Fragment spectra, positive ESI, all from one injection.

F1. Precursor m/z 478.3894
over 10%:
88.112 [C5H14N+],478.390 [precursor],88.076 [C4H10NO+]
up to 10%:
391.280,446.369
Assignment: Best ion formula, uncertain: C29H52NO4+. It comes off at 5.1 min.

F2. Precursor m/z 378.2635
over 10%:
100.112 [C6H14N+],378.264 [precursor],257.967
up to 10%:
149.025,83.087,256.960,214.955,357.756
Assignment: Ion C22H36NO4+, likely [M+H]+ of C22H35NO4; structure open. Likely class: Benzene and substituted derivatives. This scan alone may not settle the call. It comes off at 5.2 min.
Ranked candidates for C22H35NO4 [M+H]+: CCCCCCCCOC(=O)c1ccccc1C(=O)OCCN(CC)CC (0.14) | not listed (0.86)

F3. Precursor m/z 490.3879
over 10%:
490.387 [precursor],100.112 [C6H14N+]
up to 10%:
83.083,473.296,149.024,88.112
Assignment: Ion C30H52NO4+, likely [M+H]+ of C30H51NO4; structure open. It comes off at 5.2 min.

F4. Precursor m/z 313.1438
over 10%:
149.022 [C8H5O3+],91.054 [C7H7+],205.084 [C12H13O3+],313.141 [precursor]
up to 10%:
210.933
Assignment: Likely Benzyl butyl phthalate, CCCCOC(=O)c1ccccc1C(=O)OCc1ccccc1 or a close isomer (C19H20O4, [M+H]+). Likely class: Benzene and substituted derivatives. It comes off at 5.4 min.
Ranked candidates for C19H20O4 [M+H]+: Benzyl butyl phthalate, CCCCOC(=O)c1ccccc1C(=O)OCc1ccccc1 (0.45) | not listed (0.55)

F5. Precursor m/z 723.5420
over 10%:
723.540 [precursor],664.467 [C36H68NNaO6P+ (C3H9N lost)],540.475
Assignment: Tentatively the lipid SM 34:2;O2 (C39H77N2O6P, [M+Na]+). It comes off at 5.5 min.

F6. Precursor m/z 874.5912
over 10%:
874.594 [precursor],815.520 [C45H77NaO9P+ (C3H9N lost)],691.527
up to 10%:
614.522
Assignment: Likely the lipid PC 40:5;O (C48H86NO9P, [M+Na]+). It comes off at 5.5 min.

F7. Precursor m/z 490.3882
over 10%:
490.390 [precursor],100.111 [C6H14N+],83.085 [C6H11+]
Assignment: Best ion formula, uncertain: C30H52NO4+. It comes off at 5.5 min.

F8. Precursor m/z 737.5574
over 10%:
737.553 [precursor],542.490,666.484,678.482 [C37H70NNaO6P+ (C3H9N lost)],554.484
up to 10%:
725.553,184.070,146.981
Assignment: Ion C40H79N2NaO6P+, likely [M+Na]+ of C40H79N2O6P; structure open. This scan alone may not settle the call. It comes off at 5.9 min.

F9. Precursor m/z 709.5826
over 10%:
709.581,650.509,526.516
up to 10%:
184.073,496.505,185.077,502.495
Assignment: Neutral losses: C3H9N to 650.509. Ranked ion formulas (unconfirmed): C38H82N2O7P+, score 0.18. It comes off at 6.1 min.

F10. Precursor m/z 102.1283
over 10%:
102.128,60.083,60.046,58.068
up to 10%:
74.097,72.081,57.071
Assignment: Best ion formula, uncertain: C6H16N+. It comes off at 7.9 min.

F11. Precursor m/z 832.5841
over 10%:
832.579 [precursor],773.506 [C43H75NaO8P+ (C3H9N lost)],649.514
up to 10%:
626.582,750.574,184.072,809.648,612.603,774.639,803.115
Assignment: Ion C46H84NNaO8P+, likely [M+Na]+ of C46H84NO8P; structure open. Likely class: Glycerophospholipids. It comes off at 8.0 min.

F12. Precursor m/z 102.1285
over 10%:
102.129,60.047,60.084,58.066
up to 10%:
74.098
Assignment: Best ion formula, uncertain: C6H16N+. It comes off at 8.1 min.

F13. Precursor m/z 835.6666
over 10%:
835.666 [precursor],776.592 [C44H84NNaO6P+ (C3H9N lost)],652.600
up to 10%:
832.974
Assignment: Likely the lipid SM 42:2;O2 (C47H93N2O6P, [M+Na]+). It comes off at 8.1 min.

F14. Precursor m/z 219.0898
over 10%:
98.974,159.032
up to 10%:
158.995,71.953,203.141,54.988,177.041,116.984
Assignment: Likely metal adduct ion. It comes off at 9.8 min.

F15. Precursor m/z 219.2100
over 10%:
98.975,219.209 [precursor],107.084 [C8H11+],159.031,121.101 [C9H13+ (C7H14 lost)],93.070 [C7H9+],79.055 [C6H7+],135.115,163.148 [C12H19+ (C4H8 lost)],91.054 [C7H7+]
Assignment: Best ion formula, uncertain: C16H27+. It comes off at 11.0 min.

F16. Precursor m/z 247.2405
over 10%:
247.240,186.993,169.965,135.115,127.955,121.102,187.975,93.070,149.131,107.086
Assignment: Composition C18H31+; not identified further. It comes off at 11.0 min.

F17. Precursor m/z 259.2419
over 10%:
259.241 [precursor],203.178 [C15H23+ (C4H8 lost)],147.116 [C11H15+],133.101 [C10H13+],98.976,189.165,161.131,119.084 [C9H11+]
up to 10%:
159.033,105.070 [C8H9+]
Assignment: Best ion formula, uncertain: C19H31+. It comes off at 11.0 min.
Ranked candidates for C19H32O [M+H-H2O]+: CCCC=CCC=CCC=CC=CC(O)CCCCC (in silico) (0.07) | CCCC=CCC=CC=CC(O)CC=CCCCCC (in silico) (0.03) | not listed (0.90)

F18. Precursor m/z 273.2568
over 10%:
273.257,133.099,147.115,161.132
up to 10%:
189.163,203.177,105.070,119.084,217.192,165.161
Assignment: Best ion formula, uncertain: C20H33+. This scan alone may not settle the call. It comes off at 11.0 min.

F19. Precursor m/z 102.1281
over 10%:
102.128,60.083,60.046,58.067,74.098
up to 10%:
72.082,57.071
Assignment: Best ion formula, uncertain: C6H16N+. It comes off at 11.5 min.

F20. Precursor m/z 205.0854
over 10%:
149.022 [C8H5O3+ (C4H8 lost)],163.967,121.027
up to 10%:
169.967,65.039 [C5H5+],170.966,122.942,119.978,150.947
Assignment: Likely Monobutyl phthalate, CCCCOC(=O)c1ccccc1C(=O)O or a close isomer (C12H14O4, [M+H-H2O]+). Likely class: Benzene and substituted derivatives. It comes off at 11.8 min.
Ranked candidates for C12H14O4 [M+H-H2O]+: Monobutyl phthalate, CCCCOC(=O)c1ccccc1C(=O)O (0.40) | not listed (0.60)

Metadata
Sample origin: Ovis aries
Run details: dose: high; material: plasma; treatment: gestational BPA
Study: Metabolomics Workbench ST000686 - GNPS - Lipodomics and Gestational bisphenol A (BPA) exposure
Keywords: Metabolomics Workbench, ST000686, MS analysis
